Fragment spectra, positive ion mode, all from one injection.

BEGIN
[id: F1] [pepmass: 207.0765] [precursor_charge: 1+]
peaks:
105.0704	88 <C8H9+ (loss of C2H2N2O3)>
119.0858	67 <C9H11+ (loss of CN2O3)>
133.0653	93 <C9H9O+ (loss of CH2N2O2)>
133.0766	159 <C8H9N2+ (loss of C2H2O3)>
136.0997	119
161.0713	324 <C9H9N2O+ (loss of CH2O2)>
161.0954	107
163.0329	81
164.0944	186
179.0826	143 <C9H11N2O2+ (loss of CO)>
179.1187	65
189.0666	216 <C10H9N2O2+ (loss of H2O)>
189.1038	112
207.0775	999 <precursor>
END
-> Tentative composition C10H11N2O3+. This ion alone may not settle the call. Estimated probability 0.90. Retention 3.0 min.

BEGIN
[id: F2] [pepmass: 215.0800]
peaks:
109.0650	66
123.0806	55
155.0707	55
169.0760	999 <C11H9N2+ (loss of CH2O2)>
215.0822	862 <precursor>
END
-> Ion C12H11N2O2+, likely [M+H]+ of C12H10N2O2; structure open. Estimated probability 0.83. Retention 3.2 min.

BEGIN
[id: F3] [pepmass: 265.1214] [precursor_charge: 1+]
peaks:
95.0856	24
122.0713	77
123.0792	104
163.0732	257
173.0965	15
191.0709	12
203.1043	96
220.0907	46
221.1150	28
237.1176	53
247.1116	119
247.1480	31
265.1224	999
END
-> Neutral losses: H2O to 247.1116. By mass alone: 122.0713 C6H8N3+, 95.0856 C7H11+. Retention 3.2 min.

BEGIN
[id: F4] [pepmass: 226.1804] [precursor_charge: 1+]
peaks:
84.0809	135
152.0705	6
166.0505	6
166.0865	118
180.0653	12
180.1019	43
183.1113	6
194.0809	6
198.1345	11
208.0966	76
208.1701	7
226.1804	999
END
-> Tentative composition C13H24NO2+. This spectrum alone may not be enough to confirm it. Retention 3.2 min.

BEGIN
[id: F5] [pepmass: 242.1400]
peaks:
95.0856	215 <C7H11+ (loss of C5H9NO4)>
105.0700	408 <C8H9+ (loss of C4H11NO4)>
116.0707	979 <C5H10NO2+ (loss of C7H10O2)>
122.0966	405 <C8H12N+ (loss of C4H8O4)>
123.0808	199 <C8H11O+ (loss of C4H9NO3)>
150.0913	222 <C9H12NO+ (loss of C3H8O3)>
151.0757	387 <C9H11O2+ (loss of C3H9NO2)>
158.0816	261 <C7H12NO3+ (loss of C5H8O)>
182.0808	198 <C9H12NO3+ (loss of C3H8O)>
182.1175	368 <C10H16NO2+ (loss of C2H4O2)>
192.1020	216 <C11H14NO2+ (loss of CH6O2)>
210.1116	257
224.0920	259
224.1647	999
END
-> Ion formula C12H20NO4+; adduct and structure open. Estimated probability 0.91. Retention 2.8 min.

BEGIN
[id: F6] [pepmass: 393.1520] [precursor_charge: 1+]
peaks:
204.0885	165 <C9H10N5O+ (loss of C7H11NO5)>
216.0884	979 <C10H10N5O+ (loss of C6H11NO5)>
230.1033	58
240.0882	193 <C12H10N5O+ (loss of C4H11NO5)>
242.1037	193 <C12H12N5O+ (loss of C4H9NO5)>
257.1149	49 <C12H13N6O+ (loss of C4H8O5)>
258.0985	72 <C12H12N5O2+ (loss of C4H9NO4)>
286.0934	999 <C13H12N5O3+ (loss of C3H9NO3)>
315.1205	83 <C14H15N6O3+ (loss of C2H6O3)>
343.1158	122 <C15H15N6O4+ (loss of CH6O2)>
361.1278	50
393.1568	350 <precursor>
END
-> Tentative composition C16H21N6O6+. Estimated probability 0.61. Retention 2.8 min.
Candidates for C16H20N6O6 [M+H]+, with the chance of each: COC(=O)NC(C(=O)OC)C(O)Cc1c(C)nc2n(C)c3nc[nH]c3c(=O)n12: 0.25; COC(Cc1c(C)nc2n(C)c3nc[nH]c3c(=O)n12)C(NC(=O)CO)C(=O)O (in silico): 0.03; something else: 0.72

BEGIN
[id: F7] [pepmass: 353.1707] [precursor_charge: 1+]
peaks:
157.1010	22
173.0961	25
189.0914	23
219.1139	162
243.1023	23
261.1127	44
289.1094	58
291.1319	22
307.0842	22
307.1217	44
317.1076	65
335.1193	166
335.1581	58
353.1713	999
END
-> Tentative composition C17H25N2O6+. A better scan would help confirm this. Retention 3.1 min.

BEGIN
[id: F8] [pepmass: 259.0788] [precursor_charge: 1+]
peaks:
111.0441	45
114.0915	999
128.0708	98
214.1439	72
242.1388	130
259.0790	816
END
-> Tentative composition C9H16NaO7+. This ion alone may not settle the call. Much of the strong signal is not assigned to this ion. Retention 2.9 min.

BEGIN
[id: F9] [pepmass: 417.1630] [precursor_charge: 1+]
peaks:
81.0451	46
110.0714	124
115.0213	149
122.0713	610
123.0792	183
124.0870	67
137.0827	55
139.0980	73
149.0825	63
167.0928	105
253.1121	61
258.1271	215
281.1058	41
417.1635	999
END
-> By mass alone: 167.0928 C7H11N4O+, 149.0825 C7H9N4+, 139.0980 C6H11N4+, 137.0827 C6H9N4+, 124.0870 C6H10N3+, 122.0713 C6H8N3+, 110.0714 C5H8N3+, 81.0451 C4H5N2+. Retention 3.0 min.

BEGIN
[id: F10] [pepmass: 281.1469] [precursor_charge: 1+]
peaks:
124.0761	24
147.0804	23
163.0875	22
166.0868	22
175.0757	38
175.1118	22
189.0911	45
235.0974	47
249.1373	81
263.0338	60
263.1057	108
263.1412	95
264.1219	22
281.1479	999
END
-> Ion formula C12H22N2NaO4+; adduct and structure open. This ion alone may not settle the call. Retention 3.0 min.

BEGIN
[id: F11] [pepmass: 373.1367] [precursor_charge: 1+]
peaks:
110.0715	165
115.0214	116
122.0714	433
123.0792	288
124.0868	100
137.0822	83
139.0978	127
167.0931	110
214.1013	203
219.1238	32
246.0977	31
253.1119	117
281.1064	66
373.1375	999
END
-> Tentative composition C17H22N2NaO6+. This ion alone may not settle the call. Retention 2.9 min.

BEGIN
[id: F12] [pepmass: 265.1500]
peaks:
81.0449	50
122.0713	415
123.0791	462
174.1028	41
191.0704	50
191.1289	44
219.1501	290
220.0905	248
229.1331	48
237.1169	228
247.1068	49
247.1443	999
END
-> By mass alone: 122.0713 C6H8N3+, 81.0449 C4H5N2+. Retention 3.1 min.

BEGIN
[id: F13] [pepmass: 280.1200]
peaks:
124.0754	41 <C7H10NO+ (loss of C7H8O4)>
188.0706	115 <C11H10NO2+ (loss of C3H8O3)>
189.0786	74
202.0866	65 <C12H12NO2+ (loss of C2H6O3)>
230.0815	46 <C13H12NO3+ (loss of CH6O2)>
248.0919	999 <C13H14NO4+ (loss of CH4O)>
262.1067	120 <C14H16NO4+ (loss of H2O)>
262.1442	48
280.1181	521 <precursor>
END
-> Ion C14H18NO5+, likely [M+H]+ of C14H17NO5; structure open. Estimated probability 0.73. Retention 3.0 min.

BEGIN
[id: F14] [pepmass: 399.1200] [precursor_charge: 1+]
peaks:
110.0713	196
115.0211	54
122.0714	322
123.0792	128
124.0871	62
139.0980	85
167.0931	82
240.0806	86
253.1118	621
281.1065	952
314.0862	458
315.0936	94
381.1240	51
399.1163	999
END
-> By mass alone: 167.0931 C7H11N4O+, 139.0980 C6H11N4+, 124.0871 C6H10N3+, 122.0714 C6H8N3+, 110.0713 C5H8N3+. Retention 2.8 min.

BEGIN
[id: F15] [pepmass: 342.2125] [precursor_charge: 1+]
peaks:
87.0443	333 <C4H7O2+>
89.0598	590 <C4H9O2+>
103.0391	999 <C4H7O3+>
131.0703	320 <C6H11O3+>
133.0860	352 <C6H13O3+>
163.0971	115 <C7H15O4+ (loss of C7H17NO4)>
175.0965	117 <C8H15O4+ (loss of C6H17NO4)>
177.1129	224 <C8H17O4+ (loss of C6H15NO4)>
251.1491	145 <C11H23O6+ (loss of C3H9NO2)>
269.1593	173 <C11H25O7+ (loss of C3H7NO)>
279.1431	122
295.8925	166
297.1540	890 <C12H25O8+ (loss of C2H7N)>
324.1055	182
END
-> [M+NH4]+ of C14H28O8; a weak lead is CCOC(=O)COCCOCCOCCOCCOCCO or something close to it. Estimated probability 0.51. Retention 2.9 min.
Candidates for C14H28O8 [M+NH4]+, with the chance of each: CCOC(=O)COCCOCCOCCOCCOCCO: 0.42; something else: 0.58

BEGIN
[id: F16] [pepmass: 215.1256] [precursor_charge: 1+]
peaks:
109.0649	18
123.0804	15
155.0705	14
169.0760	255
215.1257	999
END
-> Ion formula C9H20NaO4+; adduct and structure open. This ion alone may not settle the call. Retention 3.2 min.

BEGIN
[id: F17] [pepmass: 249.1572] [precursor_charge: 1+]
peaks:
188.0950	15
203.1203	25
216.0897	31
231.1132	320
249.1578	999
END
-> Ion formula C12H22N2NaO2+; adduct and structure open. This ion alone may not settle the call. Retention 2.8 min.

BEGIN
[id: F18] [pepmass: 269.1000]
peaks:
125.0214	35 <C4H6NaO3+ (loss of C7H12O3)>
135.0801	18 <C9H11O+ (loss of C2H7NaO5)>
149.0598	29 <C9H9O2+ (loss of C2H9NaO4)>
163.0753	76 <C10H11O2+ (loss of CH7NaO4)>
177.0912	40 <C11H13O2+ (loss of H5NaO4)>
181.0843	80 <C8H14NaO3+ (loss of C3H4O3)>
191.0704	19 <C11H11O3+ (loss of H7NaO3)>
205.0853	82
207.0999	115 <C10H16NaO3+ (loss of CH2O3)>
209.0802	32 <C11H13O4+ (loss of H5NaO2)>
223.0934	56 <C10H16NaO4+ (loss of CH2O2)>
233.0807	35
251.0869	61
269.0990	999 <precursor>
END
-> Ion C11H18NaO6+, likely [M+Na]+ of C11H18O6; structure open. Estimated probability 0.85. Retention 3.0 min.

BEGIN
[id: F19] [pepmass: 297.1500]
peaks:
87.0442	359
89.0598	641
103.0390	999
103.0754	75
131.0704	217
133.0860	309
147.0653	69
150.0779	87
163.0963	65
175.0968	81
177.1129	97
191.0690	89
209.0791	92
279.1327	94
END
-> Likely magnesium adduct ion: MgC10H24N3O4Na+. Estimated probability 0.57. Retention 2.9 min.

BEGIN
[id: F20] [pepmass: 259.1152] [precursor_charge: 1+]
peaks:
100.1120	31
107.0858	46 <C8H11+ (loss of C2H9NaO6)>
109.0649	42 <C7H9O+ (loss of C3H11NaO5)>
121.1013	93 <C9H13+ (loss of CH7NaO6)>
123.0806	164 <C8H11O+ (loss of C2H9NaO5)>
126.0598	194
153.0912	35 <C9H13O2+ (loss of CH7NaO4)>
155.0703	41 <C8H11O3+ (loss of C2H9NaO3)>
163.1117	40
177.0913	33
187.0942	101 <C7H16NaO4+ (loss of C3H4O2)>
203.0488	35
242.1436	61
259.1153	999 <precursor>
END
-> Tentative composition C10H20NaO6+. This ion alone may not settle the call. Estimated probability 0.81. Retention 3.2 min.

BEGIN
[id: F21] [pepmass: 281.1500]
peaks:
95.0491	12 <C6H7O+ (loss of C8H14N2O3)>
136.0620	98
147.0917	245 <C9H11N2+ (loss of C5H10O4)>
161.0959	15 <C11H13O+ (loss of C3H8N2O3)>
162.0411	68
175.0752	13 <C11H11O2+ (loss of C3H10N2O2)>
217.0862	13 <C13H13O3+ (loss of CH8N2O)>
240.0187	41
249.0967	43
258.0287	48
263.1018	43
263.1389	69 <C14H19N2O3+ (loss of H2O)>
264.1231	39 <C14H18NO4+ (loss of NH3)>
281.1494	999 <precursor>
END
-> Tentative composition C14H21N2O4+. A better scan would help confirm this. Estimated probability 0.87. Retention 2.8 min.

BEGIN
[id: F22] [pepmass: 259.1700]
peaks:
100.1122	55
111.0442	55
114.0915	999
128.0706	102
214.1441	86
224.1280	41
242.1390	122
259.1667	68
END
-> By mass alone: 111.0442 C6H7O2+, 100.1122 C6H14N+. Retention 2.9 min.

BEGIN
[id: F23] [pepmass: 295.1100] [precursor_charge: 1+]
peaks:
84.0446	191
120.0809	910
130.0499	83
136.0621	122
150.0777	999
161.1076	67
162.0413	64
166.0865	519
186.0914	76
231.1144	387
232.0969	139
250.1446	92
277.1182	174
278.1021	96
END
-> By mass alone: 166.0865 C9H12NO2+, 162.0413 C6H4N5O+, 161.1076 C10H13N2+, 150.0777 C6H8N5+, 136.0621 C5H6N5+, 130.0499 C5H8NO3+, 120.0809 C8H10N+, 84.0446 C4H6NO+. Retention 3.0 min.

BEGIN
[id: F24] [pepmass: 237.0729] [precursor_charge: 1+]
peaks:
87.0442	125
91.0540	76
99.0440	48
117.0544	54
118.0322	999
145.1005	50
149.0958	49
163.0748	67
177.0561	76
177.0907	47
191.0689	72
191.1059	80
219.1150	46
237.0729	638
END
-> Ion formula C10H14NaO5+; adduct and structure open. This ion alone may not settle the call. Retention 3.1 min.

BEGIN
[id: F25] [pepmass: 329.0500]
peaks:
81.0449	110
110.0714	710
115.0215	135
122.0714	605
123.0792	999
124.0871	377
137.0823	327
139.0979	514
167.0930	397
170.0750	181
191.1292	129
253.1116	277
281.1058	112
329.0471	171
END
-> By mass alone: 124.0871 C6H10N3+, 122.0714 C6H8N3+, 110.0714 C5H8N3+, 81.0449 C4H5N2+. Retention 3.0 min.

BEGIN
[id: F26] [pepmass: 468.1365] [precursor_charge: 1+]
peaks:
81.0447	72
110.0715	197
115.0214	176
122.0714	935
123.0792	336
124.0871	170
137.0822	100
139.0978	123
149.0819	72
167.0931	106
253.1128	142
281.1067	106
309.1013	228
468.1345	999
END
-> By mass alone: 167.0931 C7H11N4O+, 149.0819 C7H9N4+, 139.0978 C6H11N4+, 137.0822 C6H9N4+, 124.0871 C6H10N3+, 122.0714 C6H8N3+, 110.0715 C5H8N3+, 81.0447 C4H5N2+. Retention 3.1 min.

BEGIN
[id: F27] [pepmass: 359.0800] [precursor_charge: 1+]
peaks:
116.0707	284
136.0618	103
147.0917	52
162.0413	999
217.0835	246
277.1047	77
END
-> By mass alone: 147.0917 C9H11N2+, 136.0618 C5H6N5+, 116.0707 C5H10NO2+. Retention 3.2 min.

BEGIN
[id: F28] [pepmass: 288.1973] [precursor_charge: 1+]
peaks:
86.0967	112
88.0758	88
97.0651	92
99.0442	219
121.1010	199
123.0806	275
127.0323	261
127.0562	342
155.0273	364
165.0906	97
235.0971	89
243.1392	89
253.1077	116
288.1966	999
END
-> Neutral losses: C2H7N to 243.1392. By mass alone: 123.0806 C8H11O+, 121.1010 C9H13+, 99.0442 C5H7O2+, 97.0651 C6H9O+, 88.0758 C4H10NO+, 86.0967 C5H12N+. Retention 3.1 min.

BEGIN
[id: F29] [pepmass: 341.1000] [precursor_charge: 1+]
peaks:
108.0556	65 <C5H6N3+>
120.0444	200 <C7H6NO+>
176.0569	374 <C7H6N5O+ (loss of C8H7NO3)>
267.0994	46 <C13H11N6O+ (loss of C2H2O3)>
269.1151	46 <C13H13N6O+ (loss of C2O3)>
295.0933	371 <C14H11N6O2+ (loss of CH2O2)>
313.1038	999 <C14H13N6O3+ (loss of CO)>
323.1204	50
341.0950	214
END
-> Tentatively Nc1nc2ncc(CN(C=O)c3ccc(C(=O)O)cc3)nc2c(=O)[nH]1 (C15H12N6O4, [M+H]+). Estimated probability 0.55. Retention 3.0 min.
Candidates for C15H12N6O4 [M+H]+, with the chance of each: Nc1nc2ncc(CN(C=O)c3ccc(C(=O)O)cc3)nc2c(=O)[nH]1: 0.55; Nc1nc2ncc(CNc3ccc(C(=O)C(=O)O)cc3)nc2c(=O)[nH]1: 0.05; something else: 0.40

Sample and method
Organism: Pseudo-nitzschia hasleana
Acquired on: Q-Exactive
Material: culture dissolved organic matter
Extract: filtered (DOM)
Project: Pseudonitzschia Metabolomes
Tags: Pseudonitzschia, DOM, Non-targted metabolomics
